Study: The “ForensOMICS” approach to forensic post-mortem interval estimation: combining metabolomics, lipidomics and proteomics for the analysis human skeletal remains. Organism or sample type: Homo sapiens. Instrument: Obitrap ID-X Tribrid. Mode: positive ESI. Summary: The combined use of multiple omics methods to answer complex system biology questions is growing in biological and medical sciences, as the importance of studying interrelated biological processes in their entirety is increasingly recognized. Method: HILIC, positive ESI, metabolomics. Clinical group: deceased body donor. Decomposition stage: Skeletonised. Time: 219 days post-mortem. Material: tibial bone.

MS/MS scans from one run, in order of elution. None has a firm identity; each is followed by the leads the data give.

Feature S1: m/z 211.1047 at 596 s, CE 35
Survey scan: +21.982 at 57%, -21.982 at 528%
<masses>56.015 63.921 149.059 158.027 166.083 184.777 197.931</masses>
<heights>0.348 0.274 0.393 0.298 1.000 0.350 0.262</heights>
Ion formula probably C8H16N2NaO3+. A better scan would help confirm this. Much of the strong signal is not assigned to this ion.

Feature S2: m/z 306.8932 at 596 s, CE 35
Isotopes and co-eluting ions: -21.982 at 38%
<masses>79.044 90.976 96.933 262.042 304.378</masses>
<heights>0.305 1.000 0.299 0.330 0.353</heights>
Reads as inorganic or metal-containing ion. A better scan would help confirm this. Confidence 0.77.

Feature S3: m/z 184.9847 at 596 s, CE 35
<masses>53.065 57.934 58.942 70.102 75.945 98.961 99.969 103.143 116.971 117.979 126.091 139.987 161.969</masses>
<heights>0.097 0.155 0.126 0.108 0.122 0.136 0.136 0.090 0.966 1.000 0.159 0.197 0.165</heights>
Reads as inorganic or metal-containing ion. Confidence 0.80.

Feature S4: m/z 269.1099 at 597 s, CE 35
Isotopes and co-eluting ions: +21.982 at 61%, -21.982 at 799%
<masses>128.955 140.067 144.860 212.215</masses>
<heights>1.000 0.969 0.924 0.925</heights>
The ion is C10H18N2NaO5+. Another ion of the same compound would help confirm this. Much of the strong signal is not assigned to this ion.

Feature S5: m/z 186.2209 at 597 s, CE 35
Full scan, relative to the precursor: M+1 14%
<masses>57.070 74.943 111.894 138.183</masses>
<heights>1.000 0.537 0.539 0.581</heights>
The ion is C12H28N+. Much of the strong signal is not assigned to this ion.

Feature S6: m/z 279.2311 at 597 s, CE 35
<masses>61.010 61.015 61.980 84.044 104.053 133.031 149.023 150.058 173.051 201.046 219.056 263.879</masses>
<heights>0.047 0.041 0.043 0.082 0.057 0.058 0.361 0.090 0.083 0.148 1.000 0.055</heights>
The ion is C18H31O2+. A better scan would help confirm this. Much of the strong signal is not assigned to this ion. The spectrum may be mixed.

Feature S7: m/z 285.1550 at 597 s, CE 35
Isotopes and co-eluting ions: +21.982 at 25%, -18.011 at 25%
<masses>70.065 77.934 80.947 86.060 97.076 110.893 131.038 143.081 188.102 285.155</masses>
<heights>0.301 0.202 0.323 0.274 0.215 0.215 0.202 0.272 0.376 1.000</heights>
The ion is C12H21N4O4+. Likely class: Carboxylic acids and derivatives. A better scan would help confirm this. Confidence 0.92.
Peak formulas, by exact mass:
m/z 70.065 C4H8N+
m/z 86.060 C4H8NO+
m/z 97.076 C5H9N2+
m/z 143.081 C6H11N2O2+
m/z 188.102 C7H14N3O3+
m/z 285.155 C12H21N4O4+ precursor

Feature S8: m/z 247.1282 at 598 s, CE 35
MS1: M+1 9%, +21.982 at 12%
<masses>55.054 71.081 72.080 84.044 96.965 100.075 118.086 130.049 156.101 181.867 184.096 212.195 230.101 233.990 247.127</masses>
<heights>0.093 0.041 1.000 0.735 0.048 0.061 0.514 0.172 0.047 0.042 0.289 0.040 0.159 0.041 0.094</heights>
[M+H]+ of C10H18N2O5, probably gamma-glutamylvaline, CC(C)C(NC(=O)CCC(N)C(=O)O)C(=O)O. Likely class: Carboxylic acids and derivatives. Confidence 0.71.
Possible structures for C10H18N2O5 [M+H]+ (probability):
0.71 gamma-glutamylvaline, CC(C)C(NC(=O)CCC(N)C(=O)O)C(=O)O
0.04 2-amino-5-[[(1S)-1-carboxybutyl]amino]-5-oxopentanoic acid, CCCC(NC(=O)CCC(N)C(=O)O)C(=O)O
0.25 something else
Peak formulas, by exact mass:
m/z 55.054 C4H7+
m/z 72.080 C4H10N+ valine immonium
m/z 84.044 C4H6NO+
m/z 100.075 C5H10NO+
m/z 118.086 C5H12NO2+
m/z 130.049 C5H8NO3+
m/z 156.101 C8H14NO2+
m/z 184.096 C9H14NO3+
m/z 230.101 C10H16NO5+
m/z 247.127 C10H19N2O5+ precursor

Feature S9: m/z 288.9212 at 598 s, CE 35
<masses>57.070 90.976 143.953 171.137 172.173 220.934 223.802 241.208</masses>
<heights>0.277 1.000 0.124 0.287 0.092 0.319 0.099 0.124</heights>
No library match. Formula: undetermined.

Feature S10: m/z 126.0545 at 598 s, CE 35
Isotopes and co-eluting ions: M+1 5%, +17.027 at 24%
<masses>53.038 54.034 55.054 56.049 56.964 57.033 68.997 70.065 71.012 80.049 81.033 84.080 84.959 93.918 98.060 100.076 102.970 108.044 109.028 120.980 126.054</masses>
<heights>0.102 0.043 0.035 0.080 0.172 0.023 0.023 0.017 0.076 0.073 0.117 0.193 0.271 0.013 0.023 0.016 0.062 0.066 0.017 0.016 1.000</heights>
Likely formula C6H7NO2 ([M+H]+, ion C6H8NO2+).

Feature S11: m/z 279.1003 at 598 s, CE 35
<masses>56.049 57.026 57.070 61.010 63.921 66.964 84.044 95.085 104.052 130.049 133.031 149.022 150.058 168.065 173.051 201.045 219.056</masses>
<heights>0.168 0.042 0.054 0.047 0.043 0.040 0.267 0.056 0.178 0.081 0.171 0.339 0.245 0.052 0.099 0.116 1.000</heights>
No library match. Formula: undetermined. The spectrum may be mixed.

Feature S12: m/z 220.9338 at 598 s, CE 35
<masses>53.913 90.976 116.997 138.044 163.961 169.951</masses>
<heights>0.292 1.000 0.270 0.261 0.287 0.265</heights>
Reads as inorganic or metal-containing ion. Confidence 0.65.

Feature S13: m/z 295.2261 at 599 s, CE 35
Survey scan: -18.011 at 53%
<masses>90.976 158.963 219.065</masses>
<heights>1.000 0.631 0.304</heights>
Ion formula probably C18H31O3+. A better scan would help confirm this. Much of the strong signal is not assigned to this ion.

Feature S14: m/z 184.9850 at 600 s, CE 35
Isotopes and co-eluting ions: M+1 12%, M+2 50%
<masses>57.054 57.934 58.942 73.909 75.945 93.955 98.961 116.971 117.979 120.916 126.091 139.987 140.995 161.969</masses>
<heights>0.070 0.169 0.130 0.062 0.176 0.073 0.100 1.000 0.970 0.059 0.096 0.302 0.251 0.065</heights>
Reads as inorganic or metal-containing ion. Confidence 0.80.

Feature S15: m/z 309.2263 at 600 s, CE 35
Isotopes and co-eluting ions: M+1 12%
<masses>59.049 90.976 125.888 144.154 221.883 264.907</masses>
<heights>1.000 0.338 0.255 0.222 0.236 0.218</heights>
Ion formula probably C15H33O6+. A better scan would help confirm this. Much of the strong signal is not assigned to this ion.
